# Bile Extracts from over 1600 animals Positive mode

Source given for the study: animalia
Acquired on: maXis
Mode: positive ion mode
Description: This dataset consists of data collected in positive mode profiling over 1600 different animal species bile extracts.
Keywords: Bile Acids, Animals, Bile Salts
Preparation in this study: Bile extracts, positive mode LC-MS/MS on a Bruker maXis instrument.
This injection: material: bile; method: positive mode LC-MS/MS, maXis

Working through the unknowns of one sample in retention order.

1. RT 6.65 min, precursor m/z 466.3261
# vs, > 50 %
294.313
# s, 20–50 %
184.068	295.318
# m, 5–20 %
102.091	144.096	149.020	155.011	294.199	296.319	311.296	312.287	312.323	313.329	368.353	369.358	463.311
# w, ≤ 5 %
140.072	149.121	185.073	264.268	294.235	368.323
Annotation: C23H49NO6P+; most likely C23H48NO6P as [M+H]+. No structure assigned. Class: Glycerophospholipids. Estimated probability 0.93.
Peak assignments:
368.353 = C23H46NO2+
312.323 = C20H42NO+
312.287 = C19H38NO2+
311.296 = C20H39O2+
294.313 = C20H40N+
140.072 = C7H10NO2+
102.091 = C5H12NO+

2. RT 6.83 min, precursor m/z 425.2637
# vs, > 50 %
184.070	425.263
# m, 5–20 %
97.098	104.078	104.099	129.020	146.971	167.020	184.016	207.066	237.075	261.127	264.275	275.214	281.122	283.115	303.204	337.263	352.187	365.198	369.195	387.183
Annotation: Formula candidates: C22H37N2O6+ 0.15.

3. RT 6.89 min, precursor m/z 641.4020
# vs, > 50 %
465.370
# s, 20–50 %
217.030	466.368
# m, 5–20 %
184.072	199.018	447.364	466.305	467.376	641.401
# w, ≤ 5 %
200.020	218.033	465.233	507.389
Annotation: Best ion formula, uncertain: C36H58NaO8+. Estimated probability 0.63.
Peak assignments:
641.401 = precursor
465.370 = C30H50NaO2+
217.030 = C6H10NaO7+

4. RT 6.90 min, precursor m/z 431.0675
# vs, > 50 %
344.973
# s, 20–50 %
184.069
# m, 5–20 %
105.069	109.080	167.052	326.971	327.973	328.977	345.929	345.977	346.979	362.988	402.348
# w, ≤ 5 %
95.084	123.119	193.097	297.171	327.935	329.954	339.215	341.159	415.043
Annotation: Likely inorganic or metal-containing ion. A better scan would help confirm this. Estimated probability 0.78.

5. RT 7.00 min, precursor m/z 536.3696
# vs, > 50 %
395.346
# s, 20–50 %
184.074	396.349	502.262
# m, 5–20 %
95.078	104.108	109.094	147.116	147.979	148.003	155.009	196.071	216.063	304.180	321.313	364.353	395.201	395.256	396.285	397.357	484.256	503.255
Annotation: Best ion formula, uncertain: C27H55NO7P+. Class: Glycerophospholipids. Estimated probability 0.74.
Peak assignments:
396.285 = C19H43NO5P+
395.256 = C19H40O6P+
321.313 = C22H41O+
155.009 = C3H8O5P+
147.979 = C3H3NO4P+
147.116 = C11H15+
104.108 = C5H14NO+

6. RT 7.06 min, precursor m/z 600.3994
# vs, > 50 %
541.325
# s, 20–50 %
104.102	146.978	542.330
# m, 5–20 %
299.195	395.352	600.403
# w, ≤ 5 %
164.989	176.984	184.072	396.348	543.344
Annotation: C30H60NNaO7P+; most likely C30H60NO7P as [M+Na]+. No structure assigned. Class: Glycerophospholipids. Estimated probability 0.92.
Peak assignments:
600.403 = precursor
543.344 = C27H53NaO7P+
541.325 = C27H51NaO7P+

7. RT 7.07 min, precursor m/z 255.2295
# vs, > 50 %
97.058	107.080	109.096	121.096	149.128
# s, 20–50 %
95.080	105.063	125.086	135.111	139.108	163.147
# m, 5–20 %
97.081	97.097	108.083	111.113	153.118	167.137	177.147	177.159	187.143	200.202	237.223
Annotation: The ion is C16H31O2+. A better scan would help confirm this. Much of the strong signal is not assigned to this ion.

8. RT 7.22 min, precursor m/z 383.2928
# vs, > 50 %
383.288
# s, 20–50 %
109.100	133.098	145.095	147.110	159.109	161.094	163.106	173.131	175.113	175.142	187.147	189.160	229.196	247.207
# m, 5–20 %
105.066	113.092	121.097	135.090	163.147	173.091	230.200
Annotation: By mass alone: 163.106 C6H15N2O3+.

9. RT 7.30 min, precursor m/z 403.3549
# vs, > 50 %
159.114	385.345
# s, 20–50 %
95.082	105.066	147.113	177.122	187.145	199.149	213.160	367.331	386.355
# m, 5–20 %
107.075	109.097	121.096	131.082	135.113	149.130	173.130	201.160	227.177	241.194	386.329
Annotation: Best ion formula, uncertain: C27H47O2+. Another ion of the same compound would help confirm this. Much of the strong signal is not assigned to this ion.

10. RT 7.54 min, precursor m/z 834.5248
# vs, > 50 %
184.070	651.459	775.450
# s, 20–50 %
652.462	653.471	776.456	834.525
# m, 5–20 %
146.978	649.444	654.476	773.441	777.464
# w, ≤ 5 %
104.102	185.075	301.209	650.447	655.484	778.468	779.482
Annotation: Best ion formula, uncertain: C44H78NNaO10P+. Class: Glycerophospholipids. Estimated probability 0.58.
Peak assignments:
834.525 = precursor
777.464 = C41H71NaO10P+
775.450 = C41H69NaO10P+

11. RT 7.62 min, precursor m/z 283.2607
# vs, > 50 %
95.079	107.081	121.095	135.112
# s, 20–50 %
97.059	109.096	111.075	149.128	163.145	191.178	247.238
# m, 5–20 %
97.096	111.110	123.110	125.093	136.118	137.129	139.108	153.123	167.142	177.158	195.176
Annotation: Best ion formula, uncertain: C18H35O2+. A better scan would help confirm this. Much of the strong signal is not assigned to this ion.

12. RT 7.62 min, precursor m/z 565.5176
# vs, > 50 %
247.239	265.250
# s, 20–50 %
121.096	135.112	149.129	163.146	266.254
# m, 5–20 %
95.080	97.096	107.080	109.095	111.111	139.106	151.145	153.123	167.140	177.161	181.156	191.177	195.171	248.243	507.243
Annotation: The ion is C36H69O4+. A better scan would help confirm this. Much of the strong signal is not assigned to this ion.

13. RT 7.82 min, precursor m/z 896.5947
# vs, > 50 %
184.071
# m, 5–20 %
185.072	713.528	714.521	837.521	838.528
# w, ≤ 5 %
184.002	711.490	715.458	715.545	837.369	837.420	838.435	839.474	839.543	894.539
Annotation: Best ion formula, uncertain: C47H88NNaO11P+. Class: Glycerophospholipids. A better scan would help confirm this. Estimated probability 0.87.
Peak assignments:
837.521 = C44H79NaO11P+

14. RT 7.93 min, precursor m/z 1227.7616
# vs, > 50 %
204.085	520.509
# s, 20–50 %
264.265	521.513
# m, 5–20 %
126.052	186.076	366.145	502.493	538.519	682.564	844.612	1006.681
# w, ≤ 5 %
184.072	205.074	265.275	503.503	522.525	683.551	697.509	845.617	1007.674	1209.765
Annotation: Tentatively CCCCCCCCCCCCCC=CC(O)C(COC1OC(CO)C(OC2OC(COC3OC(CO)C(O)C(O)C3NC(C)=O)C(O)C(OC3OC(CO)C(O)C(O)C3O)C2O)C(O)C1O)NC(=O)CCCCCCCCCCCCCCC or a related isomer (C60H110N2O23, [M+H]+). Much of the strong signal is not assigned to this ion.

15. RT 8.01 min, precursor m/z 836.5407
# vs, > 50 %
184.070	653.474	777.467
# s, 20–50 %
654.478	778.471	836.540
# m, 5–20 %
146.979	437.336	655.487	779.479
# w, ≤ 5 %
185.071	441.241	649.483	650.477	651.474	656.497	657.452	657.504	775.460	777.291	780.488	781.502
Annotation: Best ion formula, uncertain: C44H80NNaO10P+. Another ion of the same compound would help confirm this. Estimated probability 0.73.
Peak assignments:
779.479 = C41H73NaO10P+
777.467 = C41H71NaO10P+

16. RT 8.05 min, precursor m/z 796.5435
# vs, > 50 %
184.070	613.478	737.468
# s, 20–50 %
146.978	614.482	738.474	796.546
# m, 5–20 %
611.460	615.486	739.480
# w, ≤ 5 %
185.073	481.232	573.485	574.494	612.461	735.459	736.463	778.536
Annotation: Tentatively the lipid PC 34:2;O (C42H80NO9P, [M+Na]+). Estimated probability 0.62.
Peak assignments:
796.546 = precursor
737.468 = C39H71NaO9P+

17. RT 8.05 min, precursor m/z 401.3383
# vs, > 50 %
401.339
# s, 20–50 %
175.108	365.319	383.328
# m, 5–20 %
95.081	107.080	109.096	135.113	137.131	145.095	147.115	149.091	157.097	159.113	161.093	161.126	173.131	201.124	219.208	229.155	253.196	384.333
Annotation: The ion is C27H45O2+.

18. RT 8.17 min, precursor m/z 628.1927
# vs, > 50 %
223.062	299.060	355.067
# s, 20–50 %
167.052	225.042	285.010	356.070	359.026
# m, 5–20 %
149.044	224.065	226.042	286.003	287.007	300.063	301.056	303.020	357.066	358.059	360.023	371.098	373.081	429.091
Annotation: Likely siloxane background ion. Estimated probability 0.95.

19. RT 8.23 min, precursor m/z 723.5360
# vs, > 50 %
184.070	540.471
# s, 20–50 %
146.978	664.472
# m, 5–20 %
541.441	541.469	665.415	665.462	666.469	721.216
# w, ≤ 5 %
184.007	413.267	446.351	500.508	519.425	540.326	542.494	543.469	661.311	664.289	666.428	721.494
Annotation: The ion is C39H77N2NaO6P+.

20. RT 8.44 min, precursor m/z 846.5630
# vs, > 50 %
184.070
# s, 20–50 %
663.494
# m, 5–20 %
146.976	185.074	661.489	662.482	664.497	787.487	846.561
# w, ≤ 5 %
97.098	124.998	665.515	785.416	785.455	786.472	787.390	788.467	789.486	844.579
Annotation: Best ion formula, uncertain: C48H81NO9P+. Another ion of the same compound would help confirm this.

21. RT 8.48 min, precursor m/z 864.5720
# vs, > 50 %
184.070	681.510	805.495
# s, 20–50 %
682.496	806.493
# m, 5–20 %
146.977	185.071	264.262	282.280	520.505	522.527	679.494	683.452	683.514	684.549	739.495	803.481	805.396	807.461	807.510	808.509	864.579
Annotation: C48H83NO10P+; most likely C48H82NO10P as [M+H]+. No structure assigned. Class: Glycerophospholipids. Estimated probability 0.74.
Peak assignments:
864.579 = precursor
808.509 = C44H75NO10P+
807.510 = C45H76O10P+
806.493 = C44H73NO10P+
805.495 = C45H74O10P+
739.495 = C41H72O9P+
520.505 = C34H66NO2+
282.280 = C18H36NO+

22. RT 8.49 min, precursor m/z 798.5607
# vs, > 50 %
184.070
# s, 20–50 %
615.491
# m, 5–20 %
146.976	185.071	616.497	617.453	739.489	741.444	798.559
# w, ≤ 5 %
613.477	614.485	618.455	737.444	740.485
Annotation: Best ion formula, uncertain: C44H81NO9P+. A better scan would help confirm this.
